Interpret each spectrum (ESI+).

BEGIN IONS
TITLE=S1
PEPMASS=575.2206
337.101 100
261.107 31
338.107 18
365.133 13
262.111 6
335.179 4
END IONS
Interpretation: Tentative composition C31H36NaO9+. Much of the strong signal is not assigned to this ion. RT 4.5 min.

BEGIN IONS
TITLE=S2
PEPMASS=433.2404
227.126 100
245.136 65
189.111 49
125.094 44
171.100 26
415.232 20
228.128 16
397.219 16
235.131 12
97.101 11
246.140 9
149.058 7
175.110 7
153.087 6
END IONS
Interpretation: Tentative composition C21H37O9+. RT 4.9 min.
Peak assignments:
  97.101 C7H13+
  175.110 C12H15O+
  189.111 C9H17O4+
  227.126 C12H19O4+
  235.131 C14H19O3+
  245.136 C12H21O5+
  397.219 C21H33O7+ (loss of 2 H2O)
  415.232 C21H35O8+ (loss of H2O)

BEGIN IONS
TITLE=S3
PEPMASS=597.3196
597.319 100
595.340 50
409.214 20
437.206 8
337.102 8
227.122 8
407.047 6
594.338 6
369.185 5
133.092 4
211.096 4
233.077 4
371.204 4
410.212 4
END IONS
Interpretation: Ion formula C29H50NaO11+; adduct and structure open. A better scan would help confirm this. RT 5.7 min.

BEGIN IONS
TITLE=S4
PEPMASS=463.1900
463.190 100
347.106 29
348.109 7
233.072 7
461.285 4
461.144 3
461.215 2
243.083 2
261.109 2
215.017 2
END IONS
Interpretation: Tentative composition C22H32NaO9+. A better scan would help confirm this. RT 5.3 min.

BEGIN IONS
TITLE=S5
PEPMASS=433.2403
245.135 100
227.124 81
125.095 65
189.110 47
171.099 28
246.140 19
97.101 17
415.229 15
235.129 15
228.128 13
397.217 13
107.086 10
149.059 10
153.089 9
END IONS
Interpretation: Tentative composition C21H37O9+. A better scan would help confirm this. Much of the strong signal is not assigned to this ion. RT 4.8 min.

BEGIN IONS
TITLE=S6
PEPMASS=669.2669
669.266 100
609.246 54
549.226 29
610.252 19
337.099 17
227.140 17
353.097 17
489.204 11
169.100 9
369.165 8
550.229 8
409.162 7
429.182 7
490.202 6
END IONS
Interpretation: Tentative composition C30H46NaO15+. A better scan would help confirm this. RT 5.3 min.
Peak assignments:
  227.140 C14H20NaO+
  369.165 C20H26NaO5+
  549.226 C26H38NaO11+
  609.246 C28H42NaO13+ (loss of C2H4O2)
  669.266 precursor

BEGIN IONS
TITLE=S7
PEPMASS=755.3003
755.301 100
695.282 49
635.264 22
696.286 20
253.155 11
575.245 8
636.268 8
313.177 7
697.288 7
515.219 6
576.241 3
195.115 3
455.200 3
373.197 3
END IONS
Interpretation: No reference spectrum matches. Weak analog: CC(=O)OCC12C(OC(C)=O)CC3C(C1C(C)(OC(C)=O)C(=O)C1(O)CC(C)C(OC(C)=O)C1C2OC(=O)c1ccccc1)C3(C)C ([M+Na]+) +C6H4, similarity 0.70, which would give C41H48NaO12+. No formula scored well. Losses from the precursor: C2H4O2 to 695.282. RT 5.5 min.

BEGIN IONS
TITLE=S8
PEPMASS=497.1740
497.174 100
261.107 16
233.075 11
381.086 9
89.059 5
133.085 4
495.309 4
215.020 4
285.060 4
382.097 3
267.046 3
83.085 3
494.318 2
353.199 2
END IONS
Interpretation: Ion C25H30NaO9+, likely [M+Na]+ of C25H30O9; structure open. A better scan would help confirm this. RT 5.6 min.
Peak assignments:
  83.085 C6H11+
  89.059 C4H9O2+
  133.085 C6H13O3+
  215.020 C8H7O7+
  261.107 C13H18NaO4+
  497.174 precursor

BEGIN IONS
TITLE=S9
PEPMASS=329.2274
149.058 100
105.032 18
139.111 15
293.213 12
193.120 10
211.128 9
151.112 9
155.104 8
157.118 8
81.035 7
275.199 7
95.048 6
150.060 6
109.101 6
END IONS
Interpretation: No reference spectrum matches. No formula scored well. RT 5.0 min.

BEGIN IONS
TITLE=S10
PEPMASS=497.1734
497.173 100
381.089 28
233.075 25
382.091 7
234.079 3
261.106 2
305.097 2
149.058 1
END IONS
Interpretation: Tentative composition C25H30NaO9+. A better scan would help confirm this. RT 5.7 min.

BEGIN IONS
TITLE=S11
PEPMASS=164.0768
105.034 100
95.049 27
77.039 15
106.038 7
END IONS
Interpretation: Ion formula C10H11O2+; adduct and structure open. What was isolated is the M+1 isotope of that ion. RT 4.5 min.

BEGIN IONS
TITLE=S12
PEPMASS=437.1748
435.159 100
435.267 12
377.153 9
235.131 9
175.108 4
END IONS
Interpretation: Tentative composition C20H30NaO9+. RT 4.8 min.

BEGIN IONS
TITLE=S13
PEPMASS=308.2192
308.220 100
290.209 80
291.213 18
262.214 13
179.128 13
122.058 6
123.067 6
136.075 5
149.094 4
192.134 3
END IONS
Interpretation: Ion C18H30NO3+, likely [M+H]+ of C18H29NO3; structure open. A better scan would help confirm this. RT 4.3 min.
Peak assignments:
  136.075 C8H10NO+
  290.209 C18H28NO2+ (loss of H2O)
  308.220 precursor

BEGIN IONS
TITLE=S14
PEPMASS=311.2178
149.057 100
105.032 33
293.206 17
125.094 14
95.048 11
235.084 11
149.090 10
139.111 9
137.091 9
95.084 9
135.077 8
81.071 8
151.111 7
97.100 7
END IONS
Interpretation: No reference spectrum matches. No formula scored well. Losses from the precursor: H2O to 293.206. By mass alone: 149.090 C5H13N2O3+, 97.100 C7H13+, 81.071 C6H9+. RT 5.0 min.

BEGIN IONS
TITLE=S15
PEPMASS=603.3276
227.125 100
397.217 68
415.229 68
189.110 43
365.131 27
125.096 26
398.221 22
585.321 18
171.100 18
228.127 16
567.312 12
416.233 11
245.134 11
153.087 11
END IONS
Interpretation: Tentative composition C30H49O12+. What was isolated is the M+2 isotope of that ion. RT 5.8 min.

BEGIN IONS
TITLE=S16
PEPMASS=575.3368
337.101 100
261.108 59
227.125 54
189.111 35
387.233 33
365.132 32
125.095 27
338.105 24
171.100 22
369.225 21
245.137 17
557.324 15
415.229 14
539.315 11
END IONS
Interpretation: Tentative composition C29H51O11+. Much of the strong signal is not assigned to this ion. RT 5.7 min.

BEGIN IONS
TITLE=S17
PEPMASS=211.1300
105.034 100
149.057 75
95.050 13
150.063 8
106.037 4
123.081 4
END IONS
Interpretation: Ion C12H19O3+, likely [M+H]+ of C12H18O3; structure open. RT 4.9 min.
Peak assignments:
  95.050 C6H7O+
  105.034 C7H5O+
  123.081 C8H11O+ (loss of C4H8O2)

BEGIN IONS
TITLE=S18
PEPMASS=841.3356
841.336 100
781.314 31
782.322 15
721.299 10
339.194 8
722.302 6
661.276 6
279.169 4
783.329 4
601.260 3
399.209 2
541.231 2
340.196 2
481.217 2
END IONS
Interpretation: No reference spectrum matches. No formula scored well. Losses from the precursor: C2H4O2 to 781.314, C6H12O6 to 661.276. RT 5.7 min.

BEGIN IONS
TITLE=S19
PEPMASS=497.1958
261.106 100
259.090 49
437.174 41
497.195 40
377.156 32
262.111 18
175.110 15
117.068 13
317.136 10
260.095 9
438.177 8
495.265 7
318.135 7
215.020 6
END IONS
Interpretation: Tentative composition C22H34NaO11+. A better scan would help confirm this. Much of the strong signal is not assigned to this ion. RT 4.8 min.

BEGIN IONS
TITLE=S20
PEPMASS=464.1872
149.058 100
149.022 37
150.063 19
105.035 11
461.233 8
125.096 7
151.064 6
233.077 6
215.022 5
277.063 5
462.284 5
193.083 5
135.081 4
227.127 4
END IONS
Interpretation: Tentative composition C23H30NO9+. A better scan would help confirm this. Much of the strong signal is not assigned to this ion. RT 5.2 min.

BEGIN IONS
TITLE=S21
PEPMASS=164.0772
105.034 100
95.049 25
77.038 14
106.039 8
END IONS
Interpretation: Ion formula C10H11O2+; adduct and structure open. What was isolated is the M+1 isotope of that ion. RT 4.5 min.

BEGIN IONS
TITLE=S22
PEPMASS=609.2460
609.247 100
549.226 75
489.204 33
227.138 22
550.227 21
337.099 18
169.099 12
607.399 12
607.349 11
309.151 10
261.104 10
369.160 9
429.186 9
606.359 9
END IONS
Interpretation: Ion C28H42NaO13+, likely [M+Na]+ of C28H42O13; structure open. A better scan would help confirm this. RT 5.3 min.
Peak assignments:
  309.151 C20H21O3+
  337.099 C9H21O13+
  429.186 C22H30NaO7+
  549.226 C26H38NaO11+ (loss of C2H4O2)
  609.247 precursor

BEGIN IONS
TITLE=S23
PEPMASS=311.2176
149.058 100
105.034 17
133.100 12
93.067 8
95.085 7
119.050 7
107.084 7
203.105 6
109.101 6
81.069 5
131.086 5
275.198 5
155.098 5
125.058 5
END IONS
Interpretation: Ion C18H31O4+, likely [M+H]+ of C18H30O4; structure open. RT 5.5 min.
Peak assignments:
  81.069 C6H9+
  95.085 C7H11+
  105.034 C7H5O+
  107.084 C8H11+
  109.101 C8H13+
  119.050 C8H7O+
  125.058 C7H9O2+
  131.086 C10H11+
  133.100 C10H13+
  149.058 C9H9O2+
  275.198 C18H27O2+ (loss of 2 H2O)

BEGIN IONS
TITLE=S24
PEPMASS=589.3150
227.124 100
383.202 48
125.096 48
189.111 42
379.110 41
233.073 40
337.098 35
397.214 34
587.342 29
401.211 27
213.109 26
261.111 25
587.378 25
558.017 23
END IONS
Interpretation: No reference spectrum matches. No formula scored well. RT 5.7 min.

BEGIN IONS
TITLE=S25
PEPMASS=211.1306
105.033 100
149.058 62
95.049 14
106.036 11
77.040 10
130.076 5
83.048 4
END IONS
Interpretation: Ion C12H19O3+, likely [M+H]+ of C12H18O3; structure open. A better scan would help confirm this. RT 5.0 min.
Peak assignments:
  77.040 C6H5+
  83.048 C5H7O+
  95.049 C6H7O+
  105.033 C7H5O+

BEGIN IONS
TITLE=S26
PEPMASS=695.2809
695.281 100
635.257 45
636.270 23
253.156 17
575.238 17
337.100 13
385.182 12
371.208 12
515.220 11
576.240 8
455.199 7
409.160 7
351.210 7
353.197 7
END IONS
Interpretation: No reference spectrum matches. No formula scored well. Losses from the precursor: C2H4O2 to 635.257, C6H12O6 to 515.220. RT 5.5 min.

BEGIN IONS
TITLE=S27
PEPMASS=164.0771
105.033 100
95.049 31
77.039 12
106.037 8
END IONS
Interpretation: Ion formula C10H11O2+; adduct and structure open. What was isolated is the M+1 isotope of that ion. RT 4.4 min.

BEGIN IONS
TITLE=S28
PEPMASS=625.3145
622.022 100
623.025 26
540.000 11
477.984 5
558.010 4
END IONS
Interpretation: Tentative composition C30H50NaO12+. A better scan would help confirm this. Much of the strong signal is not assigned to this ion. RT 5.9 min.

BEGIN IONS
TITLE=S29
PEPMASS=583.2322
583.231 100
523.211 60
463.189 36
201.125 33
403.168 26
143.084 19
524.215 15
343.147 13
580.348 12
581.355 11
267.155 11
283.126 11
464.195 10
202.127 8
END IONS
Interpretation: Tentative composition C26H40NaO13+. A better scan would help confirm this. RT 5.0 min.

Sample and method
Organism or sample type: Homo sapiens
Instrument: maXis
Preparation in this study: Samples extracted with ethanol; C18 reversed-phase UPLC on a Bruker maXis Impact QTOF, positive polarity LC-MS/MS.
Clinical group: healthy late preterm infant
Method: C18 RP-UPLC maXis Impact positive mode
Material: skin swab
